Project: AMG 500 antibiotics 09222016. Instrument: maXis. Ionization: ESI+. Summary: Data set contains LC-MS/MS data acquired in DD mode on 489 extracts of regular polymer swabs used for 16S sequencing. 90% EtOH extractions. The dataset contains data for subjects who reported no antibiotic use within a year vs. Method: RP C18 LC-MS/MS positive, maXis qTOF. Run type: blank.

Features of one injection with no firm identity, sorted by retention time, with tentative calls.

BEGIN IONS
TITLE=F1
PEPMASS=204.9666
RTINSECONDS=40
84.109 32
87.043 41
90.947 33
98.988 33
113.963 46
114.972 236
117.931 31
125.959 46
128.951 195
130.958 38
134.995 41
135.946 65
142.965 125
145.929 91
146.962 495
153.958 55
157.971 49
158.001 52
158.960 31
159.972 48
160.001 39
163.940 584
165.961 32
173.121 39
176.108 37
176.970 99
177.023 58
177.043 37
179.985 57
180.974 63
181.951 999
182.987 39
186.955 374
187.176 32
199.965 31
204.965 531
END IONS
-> Reads as inorganic or metal-containing ion.

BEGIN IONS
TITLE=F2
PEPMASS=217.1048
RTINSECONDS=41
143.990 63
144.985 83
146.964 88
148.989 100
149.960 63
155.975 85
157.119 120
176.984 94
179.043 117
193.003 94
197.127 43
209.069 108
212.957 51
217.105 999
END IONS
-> Ion formula probably C9H14N4NaO+. This scan alone may not settle the call.

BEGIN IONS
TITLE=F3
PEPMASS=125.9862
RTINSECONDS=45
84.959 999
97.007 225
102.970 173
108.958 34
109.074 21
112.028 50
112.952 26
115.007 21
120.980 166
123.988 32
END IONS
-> Reads as inorganic or metal-containing ion.

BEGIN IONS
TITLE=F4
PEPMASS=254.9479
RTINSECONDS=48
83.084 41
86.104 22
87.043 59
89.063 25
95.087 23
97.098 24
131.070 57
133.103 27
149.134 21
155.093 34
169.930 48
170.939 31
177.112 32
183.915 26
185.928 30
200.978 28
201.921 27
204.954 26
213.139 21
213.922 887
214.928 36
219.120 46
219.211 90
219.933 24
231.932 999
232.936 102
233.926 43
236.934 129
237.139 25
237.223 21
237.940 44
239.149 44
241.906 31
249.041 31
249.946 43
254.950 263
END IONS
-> Reads as inorganic or metal-containing ion.

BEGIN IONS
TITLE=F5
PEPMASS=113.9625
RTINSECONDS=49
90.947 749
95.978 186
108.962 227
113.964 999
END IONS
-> Likely iron adduct ion: FeC2H4NO+. This scan alone may not settle the call.

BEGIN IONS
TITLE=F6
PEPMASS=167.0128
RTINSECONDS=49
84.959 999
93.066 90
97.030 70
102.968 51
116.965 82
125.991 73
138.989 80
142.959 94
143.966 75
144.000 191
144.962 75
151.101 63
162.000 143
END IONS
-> Reads as inorganic or metal-containing ion.

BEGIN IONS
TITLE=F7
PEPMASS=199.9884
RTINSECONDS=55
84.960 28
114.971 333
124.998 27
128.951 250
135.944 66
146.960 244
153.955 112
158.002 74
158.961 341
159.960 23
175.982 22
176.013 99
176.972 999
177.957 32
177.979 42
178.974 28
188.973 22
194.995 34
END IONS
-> Reads as inorganic or metal-containing ion.

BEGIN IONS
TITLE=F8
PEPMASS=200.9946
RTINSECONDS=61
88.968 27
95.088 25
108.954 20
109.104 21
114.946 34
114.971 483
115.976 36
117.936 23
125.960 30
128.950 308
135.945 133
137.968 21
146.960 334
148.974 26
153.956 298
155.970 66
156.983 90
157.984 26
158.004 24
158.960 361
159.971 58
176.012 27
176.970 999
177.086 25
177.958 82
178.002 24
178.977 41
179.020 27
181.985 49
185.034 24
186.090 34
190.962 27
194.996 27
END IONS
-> Reads as inorganic or metal-containing ion.

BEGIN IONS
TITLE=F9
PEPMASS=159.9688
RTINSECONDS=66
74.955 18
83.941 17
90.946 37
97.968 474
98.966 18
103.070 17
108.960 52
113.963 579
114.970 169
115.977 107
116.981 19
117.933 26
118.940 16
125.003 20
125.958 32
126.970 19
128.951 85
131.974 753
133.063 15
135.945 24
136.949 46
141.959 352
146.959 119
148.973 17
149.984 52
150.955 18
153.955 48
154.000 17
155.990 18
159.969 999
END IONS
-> Reads as inorganic or metal-containing ion.

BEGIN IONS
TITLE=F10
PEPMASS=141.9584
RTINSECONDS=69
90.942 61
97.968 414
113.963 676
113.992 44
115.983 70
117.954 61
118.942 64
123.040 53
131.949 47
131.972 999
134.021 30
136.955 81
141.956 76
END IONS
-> Reads as inorganic or metal-containing ion.

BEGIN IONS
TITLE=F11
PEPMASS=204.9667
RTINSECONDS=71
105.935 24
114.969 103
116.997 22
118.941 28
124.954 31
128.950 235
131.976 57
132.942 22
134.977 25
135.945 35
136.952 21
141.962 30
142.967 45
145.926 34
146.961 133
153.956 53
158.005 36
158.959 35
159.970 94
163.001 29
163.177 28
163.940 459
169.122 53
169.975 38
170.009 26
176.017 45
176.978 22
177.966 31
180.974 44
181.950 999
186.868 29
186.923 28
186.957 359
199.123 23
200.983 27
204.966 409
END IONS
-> Reads as inorganic or metal-containing ion.

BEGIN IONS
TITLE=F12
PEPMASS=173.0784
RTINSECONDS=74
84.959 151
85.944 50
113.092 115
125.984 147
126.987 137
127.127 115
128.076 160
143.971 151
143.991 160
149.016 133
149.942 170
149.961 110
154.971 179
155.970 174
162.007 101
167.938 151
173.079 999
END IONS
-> Ion formula probably C6H14NaO4+. This ion alone may not settle the call. Much of the strong signal is not assigned to this ion.

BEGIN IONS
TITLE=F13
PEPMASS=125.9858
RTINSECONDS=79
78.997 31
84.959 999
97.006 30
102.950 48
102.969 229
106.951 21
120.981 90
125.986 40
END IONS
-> Likely calcium adduct ion: CaC3H4NO2+.

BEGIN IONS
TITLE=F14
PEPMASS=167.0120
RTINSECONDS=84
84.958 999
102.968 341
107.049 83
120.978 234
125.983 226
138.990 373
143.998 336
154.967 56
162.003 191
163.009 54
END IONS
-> Reads as inorganic or metal-containing ion.

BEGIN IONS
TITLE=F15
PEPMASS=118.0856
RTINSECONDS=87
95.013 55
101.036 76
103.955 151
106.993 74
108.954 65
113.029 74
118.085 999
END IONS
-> Ion formula probably C5H12NO2+. This scan alone may not settle the call.

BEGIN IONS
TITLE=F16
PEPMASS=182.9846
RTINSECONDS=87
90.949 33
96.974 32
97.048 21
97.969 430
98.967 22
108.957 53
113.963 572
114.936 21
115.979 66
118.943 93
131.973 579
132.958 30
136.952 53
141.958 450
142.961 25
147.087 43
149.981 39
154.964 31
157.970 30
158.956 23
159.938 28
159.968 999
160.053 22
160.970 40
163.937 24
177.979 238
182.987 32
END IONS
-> Reads as inorganic or metal-containing ion.
